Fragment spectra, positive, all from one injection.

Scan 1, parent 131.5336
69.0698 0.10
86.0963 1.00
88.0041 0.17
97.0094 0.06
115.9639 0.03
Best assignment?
Not annotated. Retention 62 s.

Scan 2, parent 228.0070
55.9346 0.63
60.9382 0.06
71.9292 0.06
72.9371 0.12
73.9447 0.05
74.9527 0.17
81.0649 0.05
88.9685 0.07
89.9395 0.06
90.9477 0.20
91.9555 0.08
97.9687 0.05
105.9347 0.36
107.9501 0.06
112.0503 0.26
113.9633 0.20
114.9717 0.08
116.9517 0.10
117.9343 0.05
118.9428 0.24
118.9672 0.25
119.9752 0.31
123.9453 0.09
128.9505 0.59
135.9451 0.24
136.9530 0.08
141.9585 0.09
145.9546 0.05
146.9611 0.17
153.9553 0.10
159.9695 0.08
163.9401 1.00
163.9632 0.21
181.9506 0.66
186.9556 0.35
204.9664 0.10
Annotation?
Reads as inorganic or metal-containing ion. Retention 63 s.

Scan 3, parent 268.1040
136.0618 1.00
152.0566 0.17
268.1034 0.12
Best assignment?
Precursor loses C5H8O4 to 136.0618. [M+H]+ of C10H13N5O4; best candidate, uncertain: Adenosine, Nc1ncnc2c1ncn2C1OC(CO)C(O)C1O. Likely class: Purine nucleosides. Retention 65 s.
Structure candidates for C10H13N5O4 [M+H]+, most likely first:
- 0.68 Adenosine, Nc1ncnc2c1ncn2C1OC(CO)C(O)C1O
- 0.32 none of these

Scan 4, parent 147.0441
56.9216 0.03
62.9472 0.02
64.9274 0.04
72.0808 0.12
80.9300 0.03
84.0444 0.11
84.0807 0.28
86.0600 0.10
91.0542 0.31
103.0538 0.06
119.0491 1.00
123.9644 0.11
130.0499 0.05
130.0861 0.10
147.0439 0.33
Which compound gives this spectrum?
Precursor loses CO to 119.0491. By mass alone: 103.0538 C8H7+, 91.0542 C7H7+, 86.0600 C4H8NO+, 84.0807 C5H10N+, 84.0444 C4H6NO+, 72.0808 C4H10N+. Retention 66 s.

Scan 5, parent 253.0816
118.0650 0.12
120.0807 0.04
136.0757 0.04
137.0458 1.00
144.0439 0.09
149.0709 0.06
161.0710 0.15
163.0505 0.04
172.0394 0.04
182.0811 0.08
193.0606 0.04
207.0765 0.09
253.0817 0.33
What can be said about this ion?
Ion formula probably C11H13N2O5+. Retention 74 s.

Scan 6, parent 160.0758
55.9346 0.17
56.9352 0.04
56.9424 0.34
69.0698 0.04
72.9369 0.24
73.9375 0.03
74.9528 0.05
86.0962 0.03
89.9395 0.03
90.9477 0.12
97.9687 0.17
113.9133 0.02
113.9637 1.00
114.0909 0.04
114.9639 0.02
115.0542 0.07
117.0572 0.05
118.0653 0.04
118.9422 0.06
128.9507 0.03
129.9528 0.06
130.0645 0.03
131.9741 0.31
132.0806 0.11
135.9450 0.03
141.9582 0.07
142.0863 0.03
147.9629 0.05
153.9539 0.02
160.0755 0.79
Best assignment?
Precursor loses CO to 132.0806. Composition C10H10NO+; not identified further. May be an in-source fragment. Some main peaks are unassigned, so the spectrum may be mixed. Retention 77 s.

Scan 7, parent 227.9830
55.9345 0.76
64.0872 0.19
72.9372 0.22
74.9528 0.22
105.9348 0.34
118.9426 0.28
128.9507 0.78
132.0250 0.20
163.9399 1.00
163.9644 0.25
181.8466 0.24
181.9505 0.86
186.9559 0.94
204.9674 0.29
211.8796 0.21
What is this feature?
Reads as inorganic or metal-containing ion. Retention 82 s.

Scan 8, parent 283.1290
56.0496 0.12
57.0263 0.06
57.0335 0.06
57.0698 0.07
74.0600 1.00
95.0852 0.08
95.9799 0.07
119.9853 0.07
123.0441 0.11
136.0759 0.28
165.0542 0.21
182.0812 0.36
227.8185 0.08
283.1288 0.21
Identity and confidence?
Likely Thr-Tyr, CC(O)C(N)C(=O)NC(Cc1ccc(O)cc1)C(=O)O or a close isomer (C13H18N2O5, [M+H]+). Likely class: Carboxylic acids and derivatives. Retention 85 s.
Structure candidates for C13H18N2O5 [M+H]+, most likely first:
- 0.74 Thr-Tyr, CC(O)C(N)C(=O)NC(Cc1ccc(O)cc1)C(=O)O
- 0.26 none of these

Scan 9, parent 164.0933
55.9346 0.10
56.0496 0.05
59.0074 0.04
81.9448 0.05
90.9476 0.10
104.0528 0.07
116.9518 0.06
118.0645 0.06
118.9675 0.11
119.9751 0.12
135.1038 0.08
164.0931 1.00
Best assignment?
C7H10N5+; most likely C7H9N5 as [M+H]+. No structure assigned. Retention 91 s.

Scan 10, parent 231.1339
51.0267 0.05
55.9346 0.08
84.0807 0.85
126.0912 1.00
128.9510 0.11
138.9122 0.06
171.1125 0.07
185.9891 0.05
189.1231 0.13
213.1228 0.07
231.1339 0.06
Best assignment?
Precursor loses C2H2O to 189.1231. Likely N,N'-Diacetyl-lysine, CC(=O)NCCCCC(NC(C)=O)C(=O)O (C10H18N2O4, [M+H]+). Likely class: Carboxylic acids and derivatives. Retention 94 s.
Structure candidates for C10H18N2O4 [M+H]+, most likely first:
- 0.77 N,N'-Diacetyl-lysine, CC(=O)NCCCCC(NC(C)=O)C(=O)O
- 0.23 none of these

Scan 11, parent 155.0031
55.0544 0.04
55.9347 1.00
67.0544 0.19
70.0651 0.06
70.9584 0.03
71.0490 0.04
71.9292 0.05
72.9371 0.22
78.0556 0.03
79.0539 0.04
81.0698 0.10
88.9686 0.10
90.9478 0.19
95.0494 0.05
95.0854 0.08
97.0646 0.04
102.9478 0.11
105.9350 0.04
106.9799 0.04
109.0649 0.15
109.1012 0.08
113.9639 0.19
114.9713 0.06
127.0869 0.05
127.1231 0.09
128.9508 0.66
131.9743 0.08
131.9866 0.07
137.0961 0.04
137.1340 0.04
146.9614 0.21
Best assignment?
Reads as inorganic or metal-containing ion. Retention 99 s.

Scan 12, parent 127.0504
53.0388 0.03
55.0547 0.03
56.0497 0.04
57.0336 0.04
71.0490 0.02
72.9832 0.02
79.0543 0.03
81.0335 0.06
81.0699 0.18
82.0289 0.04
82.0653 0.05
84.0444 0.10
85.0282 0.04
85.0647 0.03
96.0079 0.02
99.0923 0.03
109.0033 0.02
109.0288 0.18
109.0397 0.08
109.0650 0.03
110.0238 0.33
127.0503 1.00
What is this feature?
Precursor loses NH3 to 110.0238, H2O to 109.0397, HNCO to 84.0444, CH3NO to 82.0289. Likely Thymine, Cc1cnc(O)nc1O (C5H6N2O2, [M+H]+). Likely class: Diazines. Retention 102 s.
Structure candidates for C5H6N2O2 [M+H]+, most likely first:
- 0.86 Thymine, Cc1cnc(O)nc1O
- 0.14 none of these

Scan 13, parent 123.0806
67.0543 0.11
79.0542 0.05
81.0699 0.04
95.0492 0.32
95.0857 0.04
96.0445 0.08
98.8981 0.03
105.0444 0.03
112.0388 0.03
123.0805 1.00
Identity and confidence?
Precursor loses CO to 95.0857, C2H4 to 95.0492, C2H2O to 81.0699. C8H11O+; most likely C8H10O as [M+H]+. No structure assigned. Retention 108 s.
Structure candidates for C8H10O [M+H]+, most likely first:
- 0.06 4-Ethylphenol, CCc1ccc(O)cc1
- 0.03 2-Phenylethanol, OCCc1ccccc1
- 0.03 2-Ethylphenol, CCc1ccccc1O
- 0.88 none of these

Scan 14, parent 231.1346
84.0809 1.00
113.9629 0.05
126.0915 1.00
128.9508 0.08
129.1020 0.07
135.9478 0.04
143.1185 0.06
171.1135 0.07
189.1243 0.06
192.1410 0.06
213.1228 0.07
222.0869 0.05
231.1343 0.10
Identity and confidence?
Likely N,N'-Diacetyl-lysine, CC(=O)NCCCCC(NC(C)=O)C(=O)O (C10H18N2O4, [M+H]+). Likely class: Carboxylic acids and derivatives. Retention 136 s.
Structure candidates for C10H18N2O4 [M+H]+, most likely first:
- 0.77 N,N'-Diacetyl-lysine, CC(=O)NCCCCC(NC(C)=O)C(=O)O
- 0.23 none of these

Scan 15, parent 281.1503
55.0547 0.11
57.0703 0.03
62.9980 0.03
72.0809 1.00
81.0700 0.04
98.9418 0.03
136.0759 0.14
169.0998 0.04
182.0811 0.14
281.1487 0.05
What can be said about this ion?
Likely Val-Tyr, CC(C)C(N)C(=O)NC(Cc1ccc(O)cc1)C(=O)O or a close isomer (C14H20N2O4, [M+H]+). Likely class: Carboxylic acids and derivatives. Retention 138 s.
Structure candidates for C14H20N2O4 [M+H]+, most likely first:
- 0.87 Val-Tyr, CC(C)C(N)C(=O)NC(Cc1ccc(O)cc1)C(=O)O
- 0.13 none of these

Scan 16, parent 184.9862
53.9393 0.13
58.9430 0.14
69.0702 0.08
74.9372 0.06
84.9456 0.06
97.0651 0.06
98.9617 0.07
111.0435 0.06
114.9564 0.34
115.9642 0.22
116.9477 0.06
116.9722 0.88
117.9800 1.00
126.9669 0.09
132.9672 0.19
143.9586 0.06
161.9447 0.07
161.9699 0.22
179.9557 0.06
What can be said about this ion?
Reads as inorganic or metal-containing ion. Retention 144 s.

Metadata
Organism: Mus musculus
MS platform: Q Exactive
Dataset: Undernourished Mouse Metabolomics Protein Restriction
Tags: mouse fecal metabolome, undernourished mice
